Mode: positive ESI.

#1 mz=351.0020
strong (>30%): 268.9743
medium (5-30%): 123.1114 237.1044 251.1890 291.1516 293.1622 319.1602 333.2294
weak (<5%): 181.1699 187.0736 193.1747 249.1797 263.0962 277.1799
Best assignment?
Likely salt cluster ion: C8H12O8Na5+. This scan alone may not settle the call. Retention time: 158 s.

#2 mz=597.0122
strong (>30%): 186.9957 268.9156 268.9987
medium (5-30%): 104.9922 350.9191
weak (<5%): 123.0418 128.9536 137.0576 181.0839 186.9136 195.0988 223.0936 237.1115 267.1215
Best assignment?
Likely salt cluster ion: C14H21O14Na8+. Retention time: 161 s.

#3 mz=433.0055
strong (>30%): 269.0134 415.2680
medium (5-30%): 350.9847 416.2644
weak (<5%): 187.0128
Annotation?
Likely salt cluster ion: C10H15O10Na6+. This scan alone may not settle the call. Retention time: 158 s.

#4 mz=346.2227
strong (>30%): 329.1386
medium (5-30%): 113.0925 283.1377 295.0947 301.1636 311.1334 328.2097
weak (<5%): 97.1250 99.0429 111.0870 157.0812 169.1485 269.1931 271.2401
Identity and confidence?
Composition C17H32NO6+; not identified further. This scan alone may not settle the call. Retention time: 128 s.

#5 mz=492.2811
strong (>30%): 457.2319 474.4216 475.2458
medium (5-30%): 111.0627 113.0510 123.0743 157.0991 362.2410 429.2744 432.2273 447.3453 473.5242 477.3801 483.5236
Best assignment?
Composition C23H42NO10+; not identified further. This scan alone may not settle the call. Retention time: 130 s.

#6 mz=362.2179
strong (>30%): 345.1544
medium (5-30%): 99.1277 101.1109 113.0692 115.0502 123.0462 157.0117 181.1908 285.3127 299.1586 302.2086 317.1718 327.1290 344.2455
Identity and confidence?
Composition C17H32NO7+; not identified further. This scan alone may not settle the call. Much of the strong signal is not assigned to this ion. Retention time: 122 s.

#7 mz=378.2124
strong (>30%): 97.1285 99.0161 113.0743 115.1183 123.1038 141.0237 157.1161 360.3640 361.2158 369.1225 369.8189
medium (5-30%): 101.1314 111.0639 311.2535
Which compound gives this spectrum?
Not annotated. Retention time: 149 s.

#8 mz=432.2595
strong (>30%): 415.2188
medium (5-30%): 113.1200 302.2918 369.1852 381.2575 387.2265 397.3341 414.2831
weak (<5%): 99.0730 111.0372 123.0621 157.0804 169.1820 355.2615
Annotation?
Tentative composition C21H38NO8+. This scan alone may not settle the call. Retention time: 106 s.

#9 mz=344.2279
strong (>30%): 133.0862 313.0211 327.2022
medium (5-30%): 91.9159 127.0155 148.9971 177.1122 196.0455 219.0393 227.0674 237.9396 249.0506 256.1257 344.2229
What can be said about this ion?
Tentatively heptaethylene glycol, OCCOCCOCCOCCOCCOCCOCCO or a related isomer (C14H30O8, [M+NH4]+). Retention time: 151 s.
Peak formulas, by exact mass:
m/z 327.2022 C14H31O8+
m/z 177.1122 C8H17O4+
m/z 133.0862 C6H13O3+
Chance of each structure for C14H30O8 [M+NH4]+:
0.34 heptaethylene glycol, OCCOCCOCCOCCOCCOCCOCCO
0.66 none of these

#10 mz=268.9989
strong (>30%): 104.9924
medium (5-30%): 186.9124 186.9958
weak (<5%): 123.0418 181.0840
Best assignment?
Tentative composition C10H7Cl2N4O+. This scan alone may not settle the call. Much of the strong signal is not assigned to this ion. Retention time: 166 s.

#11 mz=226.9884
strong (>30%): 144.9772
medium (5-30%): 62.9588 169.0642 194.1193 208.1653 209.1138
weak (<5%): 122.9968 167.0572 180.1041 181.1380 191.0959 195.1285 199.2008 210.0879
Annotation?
Likely salt cluster ion: C4H7O5Na4+. This scan alone may not settle the call. Retention time: 161 s.

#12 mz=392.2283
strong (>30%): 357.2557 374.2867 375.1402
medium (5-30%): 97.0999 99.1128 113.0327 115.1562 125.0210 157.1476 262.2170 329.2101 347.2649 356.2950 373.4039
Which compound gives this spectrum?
Tentative composition C18H34NO8+. This scan alone may not settle the call. Much of the strong signal is not assigned to this ion. Retention time: 125 s.

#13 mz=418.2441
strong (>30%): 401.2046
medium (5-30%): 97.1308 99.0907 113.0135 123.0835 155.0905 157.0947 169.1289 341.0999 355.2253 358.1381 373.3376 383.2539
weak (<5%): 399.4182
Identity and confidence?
Tentative composition C20H36NO8+. This scan alone may not settle the call. Retention time: 103 s.

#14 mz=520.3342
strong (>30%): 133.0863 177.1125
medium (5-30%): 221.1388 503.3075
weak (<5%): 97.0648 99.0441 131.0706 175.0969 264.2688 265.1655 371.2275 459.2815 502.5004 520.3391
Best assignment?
[M+NH4]+ of C22H46O12, probably undecaethylene glycol, OCCOCCOCCOCCOCCOCCOCCOCCOCCOCCOCCO. Retention time: 142 s.
Peak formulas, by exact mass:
m/z 520.3391 precursor
m/z 503.3075 C22H47O12+
m/z 221.1388 C10H21O5+ (*CCOCCOCCOCCOCCO)
m/z 177.1125 C8H17O4+ (*CCOCCOCCOCCO)
m/z 133.0863 C6H13O3+ (*CCOCCOCCO)
m/z 131.0706 C6H11O3+
Chance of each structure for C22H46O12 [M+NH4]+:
0.86 undecaethylene glycol, OCCOCCOCCOCCOCCOCCOCCOCCOCCOCCOCCO
0.14 none of these

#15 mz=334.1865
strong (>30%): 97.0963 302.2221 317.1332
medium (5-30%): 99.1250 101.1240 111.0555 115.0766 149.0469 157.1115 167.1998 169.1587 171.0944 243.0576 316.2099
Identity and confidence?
Composition C15H28NO7+; not identified further. This scan alone may not settle the call. Much of the strong signal is not assigned to this ion. Retention time: 151 s.

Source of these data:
MS platform: LTQ Velos ETD
Study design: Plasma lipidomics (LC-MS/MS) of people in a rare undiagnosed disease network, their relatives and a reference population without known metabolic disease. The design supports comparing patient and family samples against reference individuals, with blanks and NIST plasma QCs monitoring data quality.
Run type: pooled QC
Method: LC-MS/MS lipidomics positive mode
Dataset: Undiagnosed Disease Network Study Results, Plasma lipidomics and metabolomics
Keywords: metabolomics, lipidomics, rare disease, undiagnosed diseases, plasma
